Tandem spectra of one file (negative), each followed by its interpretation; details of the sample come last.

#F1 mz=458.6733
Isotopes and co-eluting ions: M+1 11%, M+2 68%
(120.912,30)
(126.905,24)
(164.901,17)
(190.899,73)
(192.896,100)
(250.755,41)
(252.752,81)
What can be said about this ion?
Likely inorganic or metal-containing ion. (p = 0.80). Retention 304 s.

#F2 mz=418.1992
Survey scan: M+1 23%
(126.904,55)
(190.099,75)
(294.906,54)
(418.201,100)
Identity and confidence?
Ion formula C22H24N7O2-; adduct and structure open. A better scan would help confirm this. Retention 321 s.

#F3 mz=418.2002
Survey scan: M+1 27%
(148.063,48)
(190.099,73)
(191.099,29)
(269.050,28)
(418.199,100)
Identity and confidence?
Tentative composition C22H24N7O2-. (p = 0.60). Retention 322 s.
Annotated peaks: 148.063 C6H6N5- | 190.099 C10H12N3O- | 418.199 C22H24N7O2- precursor
Structure candidates for C22H25N7O2 [M-H]-, most likely first: Cn1cc(-c2[nH]c3cc(NC(=O)C(N)C4CCCCC4)cc4c3c2C=NNC4=O)cn1 (30%) | not listed (70%)

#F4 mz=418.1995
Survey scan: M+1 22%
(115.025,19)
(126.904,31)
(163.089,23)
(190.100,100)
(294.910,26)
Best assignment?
Likely formula C22H25N7O2 ([M-H]-, ion C22H24N7O2-). A better scan would help confirm this. (p = 0.71). Retention 323 s.
Structure candidates for C22H25N7O2 [M-H]-, most likely first: Cn1cc(-c2[nH]c3cc(NC(=O)C(N)C4CCCCC4)cc4c3c2C=NNC4=O)cn1 (28%) | not listed (72%)

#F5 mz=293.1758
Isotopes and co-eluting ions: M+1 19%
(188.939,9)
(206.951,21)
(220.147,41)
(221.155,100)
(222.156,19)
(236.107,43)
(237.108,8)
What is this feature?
Ion formula C17H25O4-; adduct and structure open. A better scan would help confirm this. (p = 0.97). Retention 325 s.
Annotated peaks: 220.147 C14H20O2-• | 221.155 C14H21O2- (loss of C3H4O2)

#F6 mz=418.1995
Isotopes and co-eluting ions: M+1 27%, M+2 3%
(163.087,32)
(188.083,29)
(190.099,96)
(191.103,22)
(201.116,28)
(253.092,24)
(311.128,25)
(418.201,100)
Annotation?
Tentative composition C22H24N7O2-. (p = 0.80). Retention 325 s.
Annotated peaks: 163.087 C9H11N2O- | 188.083 C10H10N3O- | 190.099 C10H12N3O- | 201.116 C11H13N4- | 418.201 C22H24N7O2- precursor

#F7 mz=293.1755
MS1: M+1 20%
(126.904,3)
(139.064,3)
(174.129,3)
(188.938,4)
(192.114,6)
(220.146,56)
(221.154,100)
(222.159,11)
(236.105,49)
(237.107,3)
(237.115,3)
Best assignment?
Tentatively CC(C)(C)C1=CC(O)(CCC(=O)O)C=C(C(C)(C)C)C1=O or a related isomer (C17H26O4, [M-H]-). (p = 0.51). Retention 326 s.
Annotated peaks: 220.146 C14H20O2-• | 221.154 C14H21O2- (loss of C3H4O2) | 236.105 C13H16O4-•
Structure candidates for C17H26O4 [M-H]-, most likely first: CC(C)(C)C1=CC(O)(CCC(=O)O)C=C(C(C)(C)C)C1=O (44%) | 2-(3,5-ditert-butyl-4-hydroxyphenoxy)propanoic acid, CC(Oc1cc(C(C)(C)C)c(O)c(C(C)(C)C)c1)C(=O)O (10%) | not listed (46%)

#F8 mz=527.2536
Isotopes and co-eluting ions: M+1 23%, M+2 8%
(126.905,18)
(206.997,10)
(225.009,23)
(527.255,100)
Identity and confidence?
Tentative composition C23H43O11S-. A better scan would help confirm this. Retention 391 s.

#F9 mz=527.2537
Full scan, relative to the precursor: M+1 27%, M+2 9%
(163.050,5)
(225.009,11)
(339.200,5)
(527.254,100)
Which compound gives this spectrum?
Tentative composition C23H43O11S-. A better scan would help confirm this. Retention 394 s.

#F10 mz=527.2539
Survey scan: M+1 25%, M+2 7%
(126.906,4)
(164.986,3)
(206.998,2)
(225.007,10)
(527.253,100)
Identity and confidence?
Tentatively the lipid SQMG 14:0 (C23H44O11S, [M-H]-). (p = 0.60). Retention 398 s.
Annotated peaks: 164.986 C4H5O5S- | 225.007 C6H9O7S- | 527.253 C23H43O11S- precursor

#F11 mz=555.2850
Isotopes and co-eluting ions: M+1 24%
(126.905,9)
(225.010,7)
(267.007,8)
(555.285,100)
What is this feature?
Ion formula C25H47O11S-; adduct and structure open. A better scan would help confirm this. Retention 418 s.

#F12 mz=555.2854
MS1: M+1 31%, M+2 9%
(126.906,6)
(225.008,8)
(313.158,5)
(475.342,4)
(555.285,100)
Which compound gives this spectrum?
Tentatively the lipid SQMG 16:0 (C25H48O11S, [M-H]-). Retention 419 s.

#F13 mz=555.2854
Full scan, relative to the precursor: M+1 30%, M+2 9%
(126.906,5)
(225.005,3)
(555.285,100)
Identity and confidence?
Ion formula C25H47O11S-; adduct and structure open. A better scan would help confirm this. Retention 420 s.

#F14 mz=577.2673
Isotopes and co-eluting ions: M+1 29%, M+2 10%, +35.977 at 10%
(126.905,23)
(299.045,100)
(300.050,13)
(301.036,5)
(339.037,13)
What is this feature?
Tentatively the lipid SQMG 16:0 (C25H48O11S, [M+Na-2H]-). Another ion of the same compound would help confirm this. (p = 0.55). Retention 421 s.
Annotated peaks: 299.045 C9H15O9S- | 339.037 C9H16NaO10S-

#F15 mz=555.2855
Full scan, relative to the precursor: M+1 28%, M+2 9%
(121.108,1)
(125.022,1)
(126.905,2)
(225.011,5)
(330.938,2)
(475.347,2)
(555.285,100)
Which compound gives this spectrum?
Ion formula C25H47O11S-; adduct and structure open. A better scan would help confirm this. Retention 422 s.

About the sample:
Organism or sample type: Asparagopsis taxiformis
MS platform: Bruker timsTOF
Extract: crude extract
Material: gametophyte thalli
Sampling year: 2022
Time: Summer
Sample: month: 8; chromatography: Reversed phase; Phenomenex Kinetex C18 (50 x 2.1mm,1.7um)
Title: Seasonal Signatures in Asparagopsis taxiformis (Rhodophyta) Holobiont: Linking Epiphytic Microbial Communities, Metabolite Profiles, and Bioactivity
